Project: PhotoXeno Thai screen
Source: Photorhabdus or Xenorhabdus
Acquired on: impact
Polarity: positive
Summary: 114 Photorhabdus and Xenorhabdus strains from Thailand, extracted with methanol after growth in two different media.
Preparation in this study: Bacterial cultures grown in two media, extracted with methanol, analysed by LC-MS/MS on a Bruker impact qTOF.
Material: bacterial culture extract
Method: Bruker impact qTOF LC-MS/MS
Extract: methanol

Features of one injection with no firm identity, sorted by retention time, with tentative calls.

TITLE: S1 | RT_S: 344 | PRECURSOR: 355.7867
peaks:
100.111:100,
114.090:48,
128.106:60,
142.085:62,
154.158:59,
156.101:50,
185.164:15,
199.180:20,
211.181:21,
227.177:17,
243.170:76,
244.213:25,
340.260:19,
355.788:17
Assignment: By mass alone: 154.158 C10H20N+, 100.111 C6H14N+.

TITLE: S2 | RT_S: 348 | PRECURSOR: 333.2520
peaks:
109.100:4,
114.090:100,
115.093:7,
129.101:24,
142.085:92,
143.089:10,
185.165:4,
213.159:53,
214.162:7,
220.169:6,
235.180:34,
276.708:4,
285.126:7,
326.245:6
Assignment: Tentative formulas, best first: C20H33N2O2+ 0.46.

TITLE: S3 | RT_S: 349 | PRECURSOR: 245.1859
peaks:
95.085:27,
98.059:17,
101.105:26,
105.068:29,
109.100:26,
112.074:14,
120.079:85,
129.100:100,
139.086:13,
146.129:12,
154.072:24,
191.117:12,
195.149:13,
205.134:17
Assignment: By mass alone: 101.105 C5H13N2+. Tentative formulas, best first: C12H25N2O3+ 0.14.

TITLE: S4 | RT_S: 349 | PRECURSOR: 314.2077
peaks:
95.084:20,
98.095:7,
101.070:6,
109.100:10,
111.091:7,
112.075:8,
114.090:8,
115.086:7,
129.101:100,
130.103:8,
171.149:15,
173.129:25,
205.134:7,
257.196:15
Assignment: By mass alone: 115.086 C5H11N2O+, 101.070 C4H9N2O+, 98.095 C6H12N+.

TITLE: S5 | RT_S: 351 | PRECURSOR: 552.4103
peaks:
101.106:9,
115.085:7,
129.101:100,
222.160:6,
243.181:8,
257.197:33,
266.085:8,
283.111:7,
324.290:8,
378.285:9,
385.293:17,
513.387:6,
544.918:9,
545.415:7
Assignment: By mass alone: 115.085 C5H11N2O+, 101.106 C5H13N2+.

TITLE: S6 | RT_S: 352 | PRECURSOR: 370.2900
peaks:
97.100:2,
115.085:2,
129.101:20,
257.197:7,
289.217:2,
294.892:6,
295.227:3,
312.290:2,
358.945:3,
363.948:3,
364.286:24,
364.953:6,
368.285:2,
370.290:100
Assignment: By mass alone: 115.085 C5H11N2O+, 97.100 C7H13+.

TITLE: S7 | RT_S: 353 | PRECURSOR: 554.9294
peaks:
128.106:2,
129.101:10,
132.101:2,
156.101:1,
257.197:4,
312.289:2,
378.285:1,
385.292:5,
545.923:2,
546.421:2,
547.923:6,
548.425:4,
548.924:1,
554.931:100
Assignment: No confident match or formula.

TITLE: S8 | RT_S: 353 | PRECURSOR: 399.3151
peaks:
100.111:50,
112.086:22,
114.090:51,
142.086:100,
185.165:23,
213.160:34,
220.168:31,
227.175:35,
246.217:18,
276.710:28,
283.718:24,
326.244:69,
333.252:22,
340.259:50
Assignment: By mass alone: 100.111 C6H14N+. Tentative formulas, best first: C22H43N2O4+ 0.10.

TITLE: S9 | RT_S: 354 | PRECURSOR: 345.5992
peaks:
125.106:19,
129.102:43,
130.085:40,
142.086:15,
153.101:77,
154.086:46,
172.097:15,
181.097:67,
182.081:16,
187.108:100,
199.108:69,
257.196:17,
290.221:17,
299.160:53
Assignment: No confident match or formula.

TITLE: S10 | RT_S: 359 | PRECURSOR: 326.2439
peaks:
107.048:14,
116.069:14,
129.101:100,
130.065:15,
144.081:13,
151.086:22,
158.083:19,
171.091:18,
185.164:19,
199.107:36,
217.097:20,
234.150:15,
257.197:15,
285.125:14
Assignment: By mass alone: 116.069 C5H10NO2+.

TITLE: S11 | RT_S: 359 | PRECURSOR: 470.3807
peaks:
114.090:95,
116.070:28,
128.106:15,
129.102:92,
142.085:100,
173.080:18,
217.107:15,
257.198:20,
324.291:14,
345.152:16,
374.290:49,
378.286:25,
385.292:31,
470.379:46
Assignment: By mass alone: 116.070 C5H10NO2+.

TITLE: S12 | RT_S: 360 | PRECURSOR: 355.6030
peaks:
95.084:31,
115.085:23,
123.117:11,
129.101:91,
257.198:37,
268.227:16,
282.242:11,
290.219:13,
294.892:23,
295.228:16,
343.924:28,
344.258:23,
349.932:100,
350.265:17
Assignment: By mass alone: 123.117 C9H15+, 115.085 C5H11N2O+.

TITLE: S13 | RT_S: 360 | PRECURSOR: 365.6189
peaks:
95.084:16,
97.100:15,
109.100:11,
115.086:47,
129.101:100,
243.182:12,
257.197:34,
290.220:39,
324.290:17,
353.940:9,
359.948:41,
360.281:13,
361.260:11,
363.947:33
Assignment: By mass alone: 115.086 C5H11N2O+, 97.100 C7H13+.

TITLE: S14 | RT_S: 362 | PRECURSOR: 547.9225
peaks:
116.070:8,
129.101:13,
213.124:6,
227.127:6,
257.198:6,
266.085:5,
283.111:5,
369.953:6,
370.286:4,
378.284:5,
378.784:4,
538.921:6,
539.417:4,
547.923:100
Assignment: By mass alone: 116.070 C5H10NO2+.

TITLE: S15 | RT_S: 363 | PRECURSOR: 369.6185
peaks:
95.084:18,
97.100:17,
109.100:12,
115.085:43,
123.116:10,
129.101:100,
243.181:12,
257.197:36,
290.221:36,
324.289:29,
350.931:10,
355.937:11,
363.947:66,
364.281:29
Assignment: By mass alone: 115.085 C5H11N2O+, 97.100 C7H13+.

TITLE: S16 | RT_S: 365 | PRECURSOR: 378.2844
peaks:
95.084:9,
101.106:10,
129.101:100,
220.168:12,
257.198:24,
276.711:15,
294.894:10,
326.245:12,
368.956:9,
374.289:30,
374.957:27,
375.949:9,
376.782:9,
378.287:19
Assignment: By mass alone: 101.106 C5H13N2+.

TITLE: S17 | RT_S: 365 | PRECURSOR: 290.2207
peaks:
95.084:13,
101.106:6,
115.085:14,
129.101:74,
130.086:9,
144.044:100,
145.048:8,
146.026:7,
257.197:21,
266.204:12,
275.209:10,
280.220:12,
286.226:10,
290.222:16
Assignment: By mass alone: 115.085 C5H11N2O+, 101.106 C5H13N2+. Tentative formulas, best first: C17H28N3O+ 0.35.

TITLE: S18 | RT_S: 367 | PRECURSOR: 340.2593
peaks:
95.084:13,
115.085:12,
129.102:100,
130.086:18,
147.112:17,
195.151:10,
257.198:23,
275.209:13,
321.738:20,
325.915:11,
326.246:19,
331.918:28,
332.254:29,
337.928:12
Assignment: By mass alone: 115.085 C5H11N2O+.

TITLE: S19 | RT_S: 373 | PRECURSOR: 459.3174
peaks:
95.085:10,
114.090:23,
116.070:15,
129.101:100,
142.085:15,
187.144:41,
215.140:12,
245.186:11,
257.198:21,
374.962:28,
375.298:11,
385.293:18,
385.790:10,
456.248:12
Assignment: C22H43N4O6+; most likely C22H42N4O6 as [M+H]+. No structure assigned. This scan alone may not settle the call.
Peaks: 95.085 C7H11+ | 114.090 C6H12NO+ | 116.070 C5H10NO2+ | 142.085 C7H12NO2+ | 187.144 C9H19N2O2+ | 257.198 C12H25N4O2+ | 375.298 C18H39N4O4+ loss of C4H4O2

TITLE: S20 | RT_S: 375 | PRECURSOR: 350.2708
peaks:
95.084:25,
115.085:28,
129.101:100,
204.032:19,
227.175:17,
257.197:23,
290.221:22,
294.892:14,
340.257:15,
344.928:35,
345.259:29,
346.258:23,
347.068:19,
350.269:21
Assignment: Tentative composition C21H36NO3+. This scan alone may not settle the call. Some main peaks are unassigned, so the spectrum may be mixed.

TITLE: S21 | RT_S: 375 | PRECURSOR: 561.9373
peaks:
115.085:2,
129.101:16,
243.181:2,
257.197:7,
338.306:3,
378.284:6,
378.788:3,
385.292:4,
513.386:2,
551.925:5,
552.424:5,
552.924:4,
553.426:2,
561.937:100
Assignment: By mass alone: 115.085 C5H11N2O+.

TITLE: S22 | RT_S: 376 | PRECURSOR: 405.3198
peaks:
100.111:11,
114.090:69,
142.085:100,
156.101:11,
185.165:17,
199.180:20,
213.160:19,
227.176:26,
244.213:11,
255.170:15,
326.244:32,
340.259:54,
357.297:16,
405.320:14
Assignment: By mass alone: 100.111 C6H14N+. Tentative formulas, best first: C23H41N4O2+ 0.09.

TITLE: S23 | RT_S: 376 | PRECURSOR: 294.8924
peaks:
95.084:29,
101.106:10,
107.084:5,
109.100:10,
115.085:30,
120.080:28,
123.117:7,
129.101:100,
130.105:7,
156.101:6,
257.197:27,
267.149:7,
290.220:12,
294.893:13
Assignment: Unknown.

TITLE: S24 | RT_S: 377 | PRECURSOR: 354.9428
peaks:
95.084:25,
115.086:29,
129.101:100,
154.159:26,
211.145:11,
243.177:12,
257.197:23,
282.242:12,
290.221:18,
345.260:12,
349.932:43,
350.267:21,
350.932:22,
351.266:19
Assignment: By mass alone: 154.159 C10H20N+, 115.086 C5H11N2O+.

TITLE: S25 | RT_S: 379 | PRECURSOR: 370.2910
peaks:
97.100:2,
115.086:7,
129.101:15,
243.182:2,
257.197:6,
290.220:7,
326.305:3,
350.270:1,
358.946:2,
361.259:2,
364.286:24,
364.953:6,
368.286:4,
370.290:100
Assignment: By mass alone: 115.086 C5H11N2O+, 97.100 C7H13+.

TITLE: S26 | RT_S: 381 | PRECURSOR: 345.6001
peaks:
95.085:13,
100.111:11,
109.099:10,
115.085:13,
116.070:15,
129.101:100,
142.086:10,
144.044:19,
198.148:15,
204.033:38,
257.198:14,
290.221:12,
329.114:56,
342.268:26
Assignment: By mass alone: 116.070 C5H10NO2+, 115.085 C5H11N2O+, 100.111 C6H14N+.

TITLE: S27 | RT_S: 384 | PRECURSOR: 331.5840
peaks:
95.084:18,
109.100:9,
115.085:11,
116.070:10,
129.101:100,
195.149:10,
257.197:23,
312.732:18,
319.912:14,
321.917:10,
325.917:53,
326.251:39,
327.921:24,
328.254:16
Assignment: By mass alone: 116.070 C5H10NO2+, 115.085 C5H11N2O+.

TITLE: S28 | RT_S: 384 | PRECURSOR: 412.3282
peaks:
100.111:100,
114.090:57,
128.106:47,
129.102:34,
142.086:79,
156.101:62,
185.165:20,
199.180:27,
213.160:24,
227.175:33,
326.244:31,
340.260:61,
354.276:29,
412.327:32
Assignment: By mass alone: 100.111 C6H14N+.

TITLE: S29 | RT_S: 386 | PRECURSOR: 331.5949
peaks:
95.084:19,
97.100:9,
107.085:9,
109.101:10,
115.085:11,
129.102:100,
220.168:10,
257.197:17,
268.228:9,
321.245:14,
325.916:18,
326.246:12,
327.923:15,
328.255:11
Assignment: By mass alone: 115.085 C5H11N2O+, 97.100 C7H13+.
